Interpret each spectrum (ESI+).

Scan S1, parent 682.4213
strong (>30%): 89.0597 [C4H9O2+] 133.0858 [C6H13O3+]
medium (5-30%): 87.0440 [C4H7O2+] 101.0596 [C5H9O2+] 145.0858 [C7H13O3+] 177.1119 [C8H17O4+]
weak (<5%): 99.0440 107.0702 189.1120 447.3498
Identity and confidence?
Likely formula C29H60O16 ([M+NH4]+, ion C29H64NO16+). (p = 0.79). Eluted at 182 s.
Chance of each structure for C29H60O16 [M+NH4]+: OCCOCCOCCOCCOCCOCCOCCOCC(O)COCCOCCOCCOCCOCCOCCO (in silico) 0.09 | COC(O)COCCOCCOCCOCCOCCOCCOCCOCCOCCOCCOCCOCCOCCO 0.05 | OCCOCCOCCOCCOCCOCCOCC(O)CC(O)COCCOCCOCCOCCOCCOCCO (in silico) 0.03 | something else 0.83

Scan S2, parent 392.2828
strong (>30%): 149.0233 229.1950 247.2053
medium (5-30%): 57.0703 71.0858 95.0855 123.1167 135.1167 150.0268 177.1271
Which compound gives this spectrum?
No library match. Tentative formulas, best first: C20H42NO4S+ (score 0.81, explains 96%). If right, neutral C20H41NO4S, [M+H]+. Assuming C20H42NO4S+: assigned ions: 247.2053 C17H27O+, 229.1950 C17H25+, 177.1271 C12H17O+, 135.1167 C10H15+, 123.1167 C9H15+, 95.0855 C7H11+, 71.0858 C5H11+, 57.0703 C4H9+. Eluted at 184 s.

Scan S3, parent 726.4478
strong (>30%): 89.0596 [C4H9O2+] 133.0858 [C6H13O3+]
medium (5-30%): 87.0440 [C4H7O2+] 101.0596 [C5H9O2+] 145.0858 [C7H13O3+] 177.1120 [C8H17O4+]
weak (<5%): 107.0700 131.0702 221.1383 447.3484
What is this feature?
Likely formula C31H64O17 ([M+NH4]+, ion C31H68NO17+). (p = 0.81). Eluted at 186 s.
Chance of each structure for C31H64O17 [M+NH4]+: OCCOCCOCCOCCOCCOCCOCCOCC(O)COCCOCCOCCOCCOCCOCCOCCO (in silico) 0.07 | OCCOCCOCCOCCOCCOCCOCCOCCOCC(O)COCCOCCOCCOCCOCCOCCO (in silico) 0.03 | something else 0.90

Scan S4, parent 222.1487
strong (>30%): 58.0655 [C3H8N+] 88.0393 [C3H6NO2+] 91.0542 [C7H7+] 104.0705 [C4H10NO2+] 122.0269 130.0498 162.1276 [C11H16N+ loss of C2H4O2] 190.1225 [C12H16NO+ loss of CH4O] 222.1488 [precursor]
medium (5-30%): 84.0444 [C4H6NO+]
Best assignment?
Ion formula probably C13H20NO2+. (p = 0.83). Eluted at 188 s.

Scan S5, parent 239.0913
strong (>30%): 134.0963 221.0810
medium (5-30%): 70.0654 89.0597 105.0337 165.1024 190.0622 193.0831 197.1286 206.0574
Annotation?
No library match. No formula scored well. Neutral losses: H2O to 221.0810. Small ions: 165.1024 C9H13N2O+, 134.0963 C9H12N+, 89.0597 C4H9O2+, 70.0654 C4H8N+. Commonly read as 89.0597 (polyethylene glycol unit), 70.0654 (proline immonium), though other structures fit. Eluted at 188 s.

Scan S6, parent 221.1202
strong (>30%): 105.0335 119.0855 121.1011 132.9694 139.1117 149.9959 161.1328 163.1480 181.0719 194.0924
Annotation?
Ion formula probably C10H21O3S+. This ion alone may not settle the call. Eluted at 207 s.

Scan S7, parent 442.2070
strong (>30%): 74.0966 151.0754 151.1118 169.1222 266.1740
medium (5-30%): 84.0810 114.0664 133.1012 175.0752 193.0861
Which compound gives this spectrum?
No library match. No formula scored well. Neutral losses: C6H8O6 to 266.1740. Small ions: 169.1222 C10H17O2+, 151.1118 C10H15O+, 133.1012 C10H13+, 84.0810 C5H10N+, 74.0966 C4H12N+. Commonly read as 84.0810 (lysine or pipecolate immonium), though other structures fit. Eluted at 208 s.

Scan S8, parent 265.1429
strong (>30%): 151.0753 [C9H11O2+]
medium (5-30%): 84.0446 84.9598 130.0498 144.9917 163.0025 247.1309
weak (<5%): 61.0400 91.0541 [C7H7+] 152.0790
What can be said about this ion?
[M+H]+ of C15H20O4; a weak lead is Gamma-CEHC, Cc1c(O)cc2c(c1C)OC(C)(CCC(=O)O)CC2 or something close to it. (p = 0.66). Eluted at 210 s.
Chance of each structure for C15H20O4 [M+H]+: Gamma-CEHC, Cc1c(O)cc2c(c1C)OC(C)(CCC(=O)O)CC2 0.18 | Cc1cc(O)c(C)c2c1OC(C)(CCC(=O)O)CC2 0.12 | something else 0.70

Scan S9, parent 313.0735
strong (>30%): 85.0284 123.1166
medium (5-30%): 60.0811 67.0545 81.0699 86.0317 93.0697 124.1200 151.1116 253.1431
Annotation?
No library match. No formula scored well. Small ions: 151.1116 C10H15O+, 123.1166 C9H15+, 93.0697 C7H9+, 85.0284 C4H5O2+, 81.0699 C6H9+, 67.0545 C5H7+, 60.0811 C3H10N+. Commonly read as 85.0284 (the acylcarnitine marker), though other structures fit. Eluted at 217 s.

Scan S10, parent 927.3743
strong (>30%): 203.0700 [C12H11O3+] 288.1586 [C17H22NO3+] 464.1911 [C23H30NO9+]
medium (5-30%): 137.0595 [C8H9O2+] 289.1618 465.1940
weak (<5%): 84.0808 86.0964 112.0755 204.0735
Annotation?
Ion formula probably C46H59N2O18+. This ion alone may not settle the call. (p = 0.56). Eluted at 225 s.

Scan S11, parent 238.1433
strong (>30%): 57.0703 [C4H9+] 91.0541 [C7H7+] 119.0490 [C8H7O+] 238.1435 [precursor]
medium (5-30%): 93.0698 [C7H9+] 95.0491 [C6H7O+] 121.0646 [C8H9O+] 136.0755 [C8H10NO+] 147.0439 192.1379 [C12H18NO+ loss of CH2O2]
What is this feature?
Tentatively the lipid FA 9:4;O2 amide of isobutylamine (C13H19NO3, [M+H]+). (p = 0.52). Eluted at 226 s.

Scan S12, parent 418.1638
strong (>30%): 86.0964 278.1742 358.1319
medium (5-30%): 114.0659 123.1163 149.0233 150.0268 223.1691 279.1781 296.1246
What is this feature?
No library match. Tentative formulas, best first: C17H28N3O7S+ (score 0.34, explains 100%). Small ions: 123.1163 C9H15+, 114.0659 C4H8N3O+, 86.0964 C5H12N+. Commonly read as 86.0964 (leucine or isoleucine immonium), though other structures fit. Eluted at 228 s.

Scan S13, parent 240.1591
strong (>30%): 135.0439 156.1018 [C8H14NO2+ loss of C5H8O] 240.1592 [precursor]
medium (5-30%): 70.0653 [C4H8N+] 79.0543 [C6H7+] 81.0700 [C6H9+] 85.0285 [C4H5O2+] 86.0237 [C3H4NO2+] 105.0333 [C7H5O+] 107.0490 [C7H7O+]
What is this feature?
Ion formula probably C13H22NO3+. (p = 0.81). Eluted at 235 s.

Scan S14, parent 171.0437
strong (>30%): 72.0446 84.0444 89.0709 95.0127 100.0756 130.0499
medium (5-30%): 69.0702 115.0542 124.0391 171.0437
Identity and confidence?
The ion is C11H7O2+. May be an in-source fragment. Much of the strong signal is not assigned to this ion. Eluted at 237 s.

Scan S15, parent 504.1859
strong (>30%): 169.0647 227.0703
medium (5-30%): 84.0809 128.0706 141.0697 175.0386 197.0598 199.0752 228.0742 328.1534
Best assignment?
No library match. Tentative formulas, best first: C25H30NO10+ (score 0.83, explains 93%). Assuming C25H30NO10+: fragment formulas: 328.1534 C19H22NO4+, 227.0703 C14H11O3+, 199.0752 C13H11O2+, 197.0598 C13H9O2+, 175.0386 C10H7O3+, 169.0647 C12H9O+, 141.0697 C11H9+. Neutral losses: C6H8O6 to 328.1534. Eluted at 244 s.

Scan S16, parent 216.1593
strong (>30%): 57.0703 [C4H9+] 71.0857 [C5H11+] 72.0809 [C4H10N+] 152.9737
medium (5-30%): 76.0396 [C2H6NO2+] 98.9865 135.0079 170.9846 174.0438 192.0539
Best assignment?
Likely formula C11H21NO3 ([M+H]+, ion C11H22NO3+). (p = 0.80). Eluted at 254 s.
Chance of each structure for C11H21NO3 [M+H]+: N-Nonanoylglycine, CCCCCCCCC(=O)NCC(=O)O 0.19 | something else 0.81

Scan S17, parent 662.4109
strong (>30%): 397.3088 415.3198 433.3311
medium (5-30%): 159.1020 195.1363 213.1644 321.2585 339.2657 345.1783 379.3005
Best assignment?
Likely formula C33H56O12 ([M+NH4]+, ion C33H60NO12+). Eluted at 255 s.

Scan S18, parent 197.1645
strong (>30%): 61.0400 81.0700 [C6H9+] 137.1324 [C10H17+ loss of CH4N2O] 197.1647 [precursor]
medium (5-30%): 95.0854 [C7H11+] 113.9636 121.0283 122.0316 131.9741 152.0814
What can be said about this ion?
Likely formula C11H20N2O ([M+H]+, ion C11H21N2O+). (p = 0.80). Eluted at 263 s.
Chance of each structure for C11H20N2O [M+H]+: (1,7,7-trimethyl-2-bicyclo[2.2.1]heptanyl)urea, CC1(C)C2CCC1(C)C(NC(N)=O)C2 0.17 | (1,3,3-trimethyl-2-bicyclo[2.2.1]heptanyl)urea, CC12CCC(C1)C(C)(C)C2NC(N)=O 0.16 | (5-isocyanato-1,3,3-trimethylcyclohexyl)methanamine, CC1(C)CC(N=C=O)CC(C)(CN)C1 0.03 | something else 0.64

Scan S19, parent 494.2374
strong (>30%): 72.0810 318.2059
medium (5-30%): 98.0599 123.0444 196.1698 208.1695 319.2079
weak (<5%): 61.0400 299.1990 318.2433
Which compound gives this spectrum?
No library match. No formula scored well. Neutral losses: C6H8O6 to 318.2059. Small ions: 123.0444 C7H7O2+, 98.0599 C5H8NO+, 72.0810 C4H10N+. Eluted at 263 s.

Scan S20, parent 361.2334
strong (>30%): 85.0284 [C4H5O2+] 361.2328 [precursor]
medium (5-30%): 60.0812 81.0699 [C6H9+] 95.0854 [C7H11+] 144.1019
weak (<5%): 82.0732 96.0888 138.1356 153.1273 [C10H17O+]
Annotation?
Ion formula probably C20H34NaO4+. (p = 0.51). Eluted at 265 s.

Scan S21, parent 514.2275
strong (>30%): 137.1324 [C10H17+] 155.1429 [C10H19O+]
medium (5-30%): 81.0700 [C6H9+] 83.0856 [C6H11+] 95.0855 [C7H11+] 149.0232 [C8H5O3+] 165.0911 [C10H13O2+] 173.1536 [C10H21O2+] 303.1949 [C19H27O3+] 320.2589 [C20H34NO2+]
Annotation?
Likely formula C24H32O11 ([M+NH4]+, ion C24H36NO11+). This ion alone may not settle the call. (p = 0.75). Eluted at 267 s.

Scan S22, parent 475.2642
strong (>30%): 61.0400 81.0700 [C6H9+] 119.0855 [C9H11+] 141.0181 [C6H5O4+] 163.1480 [C12H19+] 203.1794 [C15H23+] 221.1901 [C15H25O+]
medium (5-30%): 95.0854 [C7H11+] 121.1012 [C9H13+] 123.1166 [C9H15+]
Identity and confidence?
Ion formula probably C22H39N2O9+. This ion alone may not settle the call. (p = 0.72). Eluted at 270 s.

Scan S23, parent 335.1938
strong (>30%): 130.0499 [C5H8NO3+] 335.1924 [precursor]
medium (5-30%): 81.0699 [C6H9+] 95.0858 [C7H11+] 102.0912 [C5H12NO+] 105.0700 [C8H9+] 123.1168 [C9H15+] 152.0322 [C5H7NNaO3+] 161.1323 [C12H17+] 202.1069 [C9H16NO4+]
Identity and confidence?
Likely formula C16H28N2O4 ([M+Na]+, ion C16H28N2NaO4+). A better scan would help confirm this. (p = 0.87). Eluted at 273 s.

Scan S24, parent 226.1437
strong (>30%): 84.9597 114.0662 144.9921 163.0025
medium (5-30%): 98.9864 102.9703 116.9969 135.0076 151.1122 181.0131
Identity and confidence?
Ion formula probably C12H20NO3+. This spectrum alone may not be enough to confirm it. Much of the strong signal is not assigned to this ion. Eluted at 281 s.

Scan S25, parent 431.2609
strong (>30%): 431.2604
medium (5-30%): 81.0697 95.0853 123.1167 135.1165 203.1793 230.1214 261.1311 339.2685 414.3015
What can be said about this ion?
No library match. No formula scored well. Small ions: 135.1165 C10H15+, 123.1167 C9H15+, 95.0853 C7H11+, 81.0697 C6H9+. Eluted at 283 s.

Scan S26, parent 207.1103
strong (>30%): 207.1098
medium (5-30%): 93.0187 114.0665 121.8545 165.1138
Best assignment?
Tentatively N-[3-(2-oxopyrrolidin-1-yl)propyl]acetamide, CC(=O)NCCCN1CCCC1=O (C9H16N2O2, [M+Na]+). This ion alone may not settle the call. (p = 0.63). Eluted at 686 s.

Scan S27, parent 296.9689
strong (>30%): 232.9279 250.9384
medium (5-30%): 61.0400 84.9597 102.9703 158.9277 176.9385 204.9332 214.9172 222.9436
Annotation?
Likely inorganic or metal-containing ion. (p = 0.80). Eluted at 720 s.

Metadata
Organism or sample type: Homo sapiens
MS platform: Q Exactive
Preparation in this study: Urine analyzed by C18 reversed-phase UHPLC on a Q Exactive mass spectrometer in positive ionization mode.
Method: C18 RP-UHPLC positive mode, Q Exactive
Clinical group: type 1 diabetes
Material: urine
Dataset: SEED Grants - - Urine
Tags: GNPS, Urine, SEED Grants, Metabolomics
MassIVE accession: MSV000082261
